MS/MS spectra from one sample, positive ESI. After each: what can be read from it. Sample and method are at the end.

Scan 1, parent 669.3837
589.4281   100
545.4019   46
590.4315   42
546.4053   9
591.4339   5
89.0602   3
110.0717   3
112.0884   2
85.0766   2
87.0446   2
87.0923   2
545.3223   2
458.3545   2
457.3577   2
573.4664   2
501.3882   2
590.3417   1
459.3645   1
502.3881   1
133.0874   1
Tentatively CCCCCCCCCCCCCCOCCOCCOCCOCCOCCOCCOCCOCCOS(=O)(=O)O or a related isomer (C30H62O12S, [M+Na]+). It comes off at 374 s.
Structure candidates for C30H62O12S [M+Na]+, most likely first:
- CCCCCCCCCCCCCCOCCOCCOCCOCCOCCOCCOCCOCCOS(=O)(=O)O: 0.62
- not listed: 0.38
Annotated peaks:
- m/z 589.4281 C30H62NaO9+ loss of SO3
- m/z 545.4019 C28H58NaO8+

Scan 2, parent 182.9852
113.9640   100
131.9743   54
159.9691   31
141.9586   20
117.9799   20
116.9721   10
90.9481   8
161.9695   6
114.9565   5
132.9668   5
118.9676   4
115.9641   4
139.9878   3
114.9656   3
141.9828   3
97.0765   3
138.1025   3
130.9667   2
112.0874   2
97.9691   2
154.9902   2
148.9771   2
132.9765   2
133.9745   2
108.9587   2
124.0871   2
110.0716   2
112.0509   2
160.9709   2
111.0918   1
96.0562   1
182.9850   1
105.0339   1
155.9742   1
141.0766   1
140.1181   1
Likely inorganic or metal-containing ion. It comes off at 375 s.

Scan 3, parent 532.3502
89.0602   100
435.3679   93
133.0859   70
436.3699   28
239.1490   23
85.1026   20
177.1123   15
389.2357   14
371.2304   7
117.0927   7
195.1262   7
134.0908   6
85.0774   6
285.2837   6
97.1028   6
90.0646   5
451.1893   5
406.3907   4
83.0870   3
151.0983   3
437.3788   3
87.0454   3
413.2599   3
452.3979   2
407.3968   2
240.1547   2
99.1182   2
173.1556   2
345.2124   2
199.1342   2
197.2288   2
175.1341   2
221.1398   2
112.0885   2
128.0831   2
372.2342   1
Tentatively CCCCCCCCCCCCCCOCCOCCOCCOCCOCCOS(=O)(=O)O or a related isomer (C24H50O9S, [M+NH4]+). It comes off at 376 s.
Structure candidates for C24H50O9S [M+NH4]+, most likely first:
- CCCCCCCCCCCCCCOCCOCCOCCOCCOCCOS(=O)(=O)O: 0.58
- not listed: 0.42
Annotated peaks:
- m/z 435.3679 C24H51O6+ loss of H3NO3S
- m/z 239.1490 C10H23O6+
- m/z 177.1123 C8H17O4+
- m/z 133.0859 C6H13O3+
- m/z 89.0602 C4H9O2+

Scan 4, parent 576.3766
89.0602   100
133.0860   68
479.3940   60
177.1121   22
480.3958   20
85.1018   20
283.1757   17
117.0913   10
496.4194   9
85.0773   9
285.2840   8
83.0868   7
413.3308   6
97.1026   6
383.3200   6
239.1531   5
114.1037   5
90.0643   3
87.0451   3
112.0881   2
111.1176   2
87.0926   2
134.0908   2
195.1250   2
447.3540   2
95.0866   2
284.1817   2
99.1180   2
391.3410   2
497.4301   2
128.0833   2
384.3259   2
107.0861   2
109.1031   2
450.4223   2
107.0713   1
Tentatively CCCCCCCCCCCCCCOCCOCCOCCOCCOCCOCCOS(=O)(=O)O or a related isomer (C26H54O10S, [M+NH4]+). Class: Organic sulfuric acids and derivatives. It comes off at 376 s.
Structure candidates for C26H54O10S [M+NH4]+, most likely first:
- CCCCCCCCCCCCCCOCCOCCOCCOCCOCCOCCOS(=O)(=O)O: 0.53
- not listed: 0.47
Annotated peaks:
- m/z 479.3940 C26H55O7+ loss of H3NO3S
- m/z 283.1757 C12H27O7+
- m/z 177.1121 C8H17O4+
- m/z 133.0860 C6H13O3+
- m/z 117.0913 C6H13O2+
- m/z 89.0602 C4H9O2+
- m/z 85.1018 C6H13+

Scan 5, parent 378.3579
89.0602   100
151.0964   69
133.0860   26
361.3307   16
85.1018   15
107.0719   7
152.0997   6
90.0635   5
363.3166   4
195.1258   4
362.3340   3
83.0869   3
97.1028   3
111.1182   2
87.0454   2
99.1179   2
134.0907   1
Tentatively 2-[2-(2-pentadecoxyethoxy)ethoxy]ethanol, CCCCCCCCCCCCCCCOCCOCCOCCO or a related isomer (C21H44O4, [M+NH4]+). It comes off at 376 s.
Structure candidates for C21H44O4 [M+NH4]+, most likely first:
- 2-[2-(2-pentadecoxyethoxy)ethoxy]ethanol, CCCCCCCCCCCCCCCOCCOCCOCCO: 0.66
- not listed: 0.34
Annotated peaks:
- m/z 361.3307 C21H45O4+ loss of NH3
- m/z 151.0964 C6H15O4+
- m/z 85.1018 C6H13+

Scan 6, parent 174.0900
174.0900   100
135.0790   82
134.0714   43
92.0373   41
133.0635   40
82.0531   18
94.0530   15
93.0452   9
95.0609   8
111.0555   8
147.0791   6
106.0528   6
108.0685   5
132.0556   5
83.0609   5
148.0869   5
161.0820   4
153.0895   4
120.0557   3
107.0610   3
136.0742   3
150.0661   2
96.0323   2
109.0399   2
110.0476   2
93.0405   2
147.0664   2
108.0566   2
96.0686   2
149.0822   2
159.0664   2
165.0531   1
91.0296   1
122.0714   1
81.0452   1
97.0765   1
Low-mass fragments fit 134.0714 C7H8N3+, 132.0556 C7H6N3+, 95.0609 C5H7N2+. No confident formula. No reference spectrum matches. It comes off at 377 s.

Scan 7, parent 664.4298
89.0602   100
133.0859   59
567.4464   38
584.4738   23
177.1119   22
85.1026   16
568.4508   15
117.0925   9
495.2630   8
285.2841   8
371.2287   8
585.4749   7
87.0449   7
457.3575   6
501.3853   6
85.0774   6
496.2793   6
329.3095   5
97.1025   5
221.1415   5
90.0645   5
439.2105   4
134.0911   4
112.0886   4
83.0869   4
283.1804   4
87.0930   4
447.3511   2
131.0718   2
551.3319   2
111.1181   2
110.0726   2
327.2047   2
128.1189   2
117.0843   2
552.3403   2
Tentatively CCCCCCCCCCCCCCOCCOCCOCCOCCOCCOCCOCCOCCOS(=O)(=O)O or a related isomer (C30H62O12S, [M+NH4]+). Class: Organic sulfuric acids and derivatives. It comes off at 377 s.
Structure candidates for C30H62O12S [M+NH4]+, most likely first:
- CCCCCCCCCCCCCCOCCOCCOCCOCCOCCOCCOCCOCCOS(=O)(=O)O: 0.68
- not listed: 0.32
Annotated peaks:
- m/z 567.4464 C30H63O9+ loss of H3NO3S
- m/z 371.2287 C16H35O9+
- m/z 177.1119 C8H17O4+
- m/z 133.0859 C6H13O3+
- m/z 89.0602 C4H9O2+
- m/z 87.0449 C4H7O2+

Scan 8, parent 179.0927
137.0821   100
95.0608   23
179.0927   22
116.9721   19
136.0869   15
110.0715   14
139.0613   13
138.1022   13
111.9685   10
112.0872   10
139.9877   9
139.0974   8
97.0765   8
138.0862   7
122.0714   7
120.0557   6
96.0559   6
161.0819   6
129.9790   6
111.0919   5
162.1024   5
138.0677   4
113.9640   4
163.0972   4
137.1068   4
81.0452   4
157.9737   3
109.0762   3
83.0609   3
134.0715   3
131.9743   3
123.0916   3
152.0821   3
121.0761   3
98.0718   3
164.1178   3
Ion C8H11N4O+, likely [M+H]+ of C8H10N4O; structure open. It comes off at 378 s.
Annotated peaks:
- m/z 179.0927 C8H11N4O+ (precursor)
- m/z 161.0819 C8H9N4+ loss of H2O
- m/z 139.0613 C5H7N4O+ loss of C3H4
- m/z 137.0821 C6H9N4+ loss of C2H2O
- m/z 136.0869 C7H10N3+ loss of HNCO
- m/z 122.0714 C6H8N3+ loss of C2H3NO
- m/z 120.0557 C6H6N3+ loss of C2H5NO
- m/z 112.0872 C5H10N3+ loss of C3HNO
- m/z 111.0919 C6H11N2+ loss of C2N2O
- m/z 110.0715 C5H8N3+ loss of C3H3NO
- m/z 97.0765 C5H9N2+ loss of C3H2N2O
- m/z 96.0559 C4H6N3+ loss of C4H5NO
- m/z 95.0608 C5H7N2+ loss of C3H4N2O

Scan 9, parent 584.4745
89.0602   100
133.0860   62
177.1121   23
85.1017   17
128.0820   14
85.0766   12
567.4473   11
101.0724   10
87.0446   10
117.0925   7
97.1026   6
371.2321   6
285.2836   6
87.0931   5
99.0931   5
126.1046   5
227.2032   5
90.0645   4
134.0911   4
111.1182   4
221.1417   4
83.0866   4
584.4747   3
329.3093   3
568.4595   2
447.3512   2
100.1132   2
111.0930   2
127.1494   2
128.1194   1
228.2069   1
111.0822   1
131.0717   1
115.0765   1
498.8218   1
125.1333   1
Tentatively CCCCCCCCCCCCCCOCCOCCOCCOCCOCCOCCOCCOCCO or a related isomer (C30H62O9, [M+NH4]+). It comes off at 378 s.
Structure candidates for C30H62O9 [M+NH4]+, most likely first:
- CCCCCCCCCCCCCCOCCOCCOCCOCCOCCOCCOCCOCCO: 0.63
- not listed: 0.37
Annotated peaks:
- m/z 584.4747 C30H66NO9+ (precursor)
- m/z 567.4473 C30H63O9+ loss of NH3
- m/z 177.1121 C8H17O4+
- m/z 133.0860 C6H13O3+
- m/z 89.0602 C4H9O2+
- m/z 87.0446 C4H7O2+
- m/z 85.1017 C6H13+
- m/z 83.0866 C6H11+

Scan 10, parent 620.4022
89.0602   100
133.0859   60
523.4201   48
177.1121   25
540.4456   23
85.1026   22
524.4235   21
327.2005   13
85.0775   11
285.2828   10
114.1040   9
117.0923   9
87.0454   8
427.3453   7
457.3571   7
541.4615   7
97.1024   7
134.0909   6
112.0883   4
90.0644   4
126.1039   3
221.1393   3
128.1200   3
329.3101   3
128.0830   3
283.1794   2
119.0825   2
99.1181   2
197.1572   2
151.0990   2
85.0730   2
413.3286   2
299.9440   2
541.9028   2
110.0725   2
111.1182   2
Likely CCCCCCCCCCCCCCOCCOCCOCCOCCOCCOCCOCCOS(=O)(=O)O or a close isomer (C28H58O11S, [M+NH4]+). It comes off at 378 s.
Structure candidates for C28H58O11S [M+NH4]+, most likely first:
- CCCCCCCCCCCCCCOCCOCCOCCOCCOCCOCCOCCOS(=O)(=O)O: 0.70
- not listed: 0.30
Annotated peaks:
- m/z 523.4201 C28H59O8+ loss of H3NO3S
- m/z 177.1121 C8H17O4+
- m/z 133.0859 C6H13O3+
- m/z 89.0602 C4H9O2+

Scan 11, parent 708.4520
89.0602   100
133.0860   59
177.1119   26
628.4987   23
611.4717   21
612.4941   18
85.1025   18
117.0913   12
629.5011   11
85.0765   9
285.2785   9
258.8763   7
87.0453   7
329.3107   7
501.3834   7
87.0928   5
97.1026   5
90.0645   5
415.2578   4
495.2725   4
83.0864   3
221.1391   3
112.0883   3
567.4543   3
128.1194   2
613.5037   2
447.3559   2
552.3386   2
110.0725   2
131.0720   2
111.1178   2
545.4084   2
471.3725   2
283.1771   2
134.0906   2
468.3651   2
Low-mass fragments fit 133.0860 C6H13O3+, 117.0913 C6H13O2+, 89.0602 C4H9O2+, 85.0765 C4H9N2+. Possible markers: 133.0860 (polyethylene glycol unit), 89.0602 (polyethylene glycol unit). No confident formula. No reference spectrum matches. It comes off at 379 s.

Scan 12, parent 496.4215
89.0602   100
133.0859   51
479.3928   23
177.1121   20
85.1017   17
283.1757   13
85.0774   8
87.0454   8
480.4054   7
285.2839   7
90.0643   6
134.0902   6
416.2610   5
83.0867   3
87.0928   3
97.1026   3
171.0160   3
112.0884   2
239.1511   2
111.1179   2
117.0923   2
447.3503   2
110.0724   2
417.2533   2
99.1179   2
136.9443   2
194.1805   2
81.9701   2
Tentatively 3,6,9,12,15,18-Hexaoxadotriacontan-1-ol, CCCCCCCCCCCCCCOCCOCCOCCOCCOCCOCCO or a related isomer (C26H54O7, [M+NH4]+). It comes off at 380 s.
Structure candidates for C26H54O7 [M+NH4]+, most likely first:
- 3,6,9,12,15,18-Hexaoxadotriacontan-1-ol, CCCCCCCCCCCCCCOCCOCCOCCOCCOCCOCCO: 0.58
- not listed: 0.42
Annotated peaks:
- m/z 479.3928 C26H55O7+ loss of NH3
- m/z 283.1757 C12H27O7+
- m/z 85.1017 C6H13+

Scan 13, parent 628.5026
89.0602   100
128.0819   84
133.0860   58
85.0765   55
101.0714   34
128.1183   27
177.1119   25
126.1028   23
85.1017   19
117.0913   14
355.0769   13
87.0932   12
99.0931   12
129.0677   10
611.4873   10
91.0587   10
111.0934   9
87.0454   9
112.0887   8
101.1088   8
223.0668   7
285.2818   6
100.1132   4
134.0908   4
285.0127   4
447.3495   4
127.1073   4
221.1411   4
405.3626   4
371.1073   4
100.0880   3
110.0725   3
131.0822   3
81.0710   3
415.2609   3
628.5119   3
Tentative composition C32H70NO10+. This scan alone may not settle the call. It comes off at 380 s.

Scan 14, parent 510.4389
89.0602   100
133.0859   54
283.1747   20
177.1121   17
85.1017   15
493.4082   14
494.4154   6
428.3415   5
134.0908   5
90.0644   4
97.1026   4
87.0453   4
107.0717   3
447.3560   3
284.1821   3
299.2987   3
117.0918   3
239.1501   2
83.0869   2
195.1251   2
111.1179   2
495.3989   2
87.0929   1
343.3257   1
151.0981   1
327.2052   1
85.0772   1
Tentatively CCCCCCCCCCCCCCCOCCOCCOCCOCCOCCOCCO or a related isomer (C27H56O7, [M+NH4]+). It comes off at 380 s.
Structure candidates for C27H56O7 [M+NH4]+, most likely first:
- CCCCCCCCCCCCCCCOCCOCCOCCOCCOCCOCCO: 0.51
- not listed: 0.49
Annotated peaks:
- m/z 283.1747 C12H27O7+
- m/z 85.1017 C6H13+

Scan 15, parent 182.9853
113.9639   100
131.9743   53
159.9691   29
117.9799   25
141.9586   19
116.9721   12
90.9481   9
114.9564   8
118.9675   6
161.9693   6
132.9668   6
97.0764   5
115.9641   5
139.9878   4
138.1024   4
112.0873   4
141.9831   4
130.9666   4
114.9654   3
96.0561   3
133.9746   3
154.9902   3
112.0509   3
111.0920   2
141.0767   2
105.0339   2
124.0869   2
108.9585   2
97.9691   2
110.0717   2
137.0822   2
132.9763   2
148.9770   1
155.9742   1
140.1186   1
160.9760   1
Likely inorganic or metal-containing ion. It comes off at 380 s.

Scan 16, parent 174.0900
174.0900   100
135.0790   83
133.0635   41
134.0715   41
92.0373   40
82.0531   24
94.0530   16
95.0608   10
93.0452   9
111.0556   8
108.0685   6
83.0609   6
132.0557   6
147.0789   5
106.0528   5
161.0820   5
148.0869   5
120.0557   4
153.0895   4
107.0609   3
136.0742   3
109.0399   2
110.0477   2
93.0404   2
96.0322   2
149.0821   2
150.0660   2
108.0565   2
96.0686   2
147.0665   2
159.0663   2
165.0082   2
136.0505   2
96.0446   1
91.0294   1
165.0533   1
Low-mass fragments fit 134.0715 C7H8N3+, 132.0557 C7H6N3+. No confident formula. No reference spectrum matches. It comes off at 383 s.

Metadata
Listed for the study as a whole: Homo sapiens, environmental samples
Mass spectrometer: Orbitrap (Q-Exactive)
Preparation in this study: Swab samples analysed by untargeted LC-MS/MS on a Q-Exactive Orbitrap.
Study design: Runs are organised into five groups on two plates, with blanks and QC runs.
This injection: material: swab
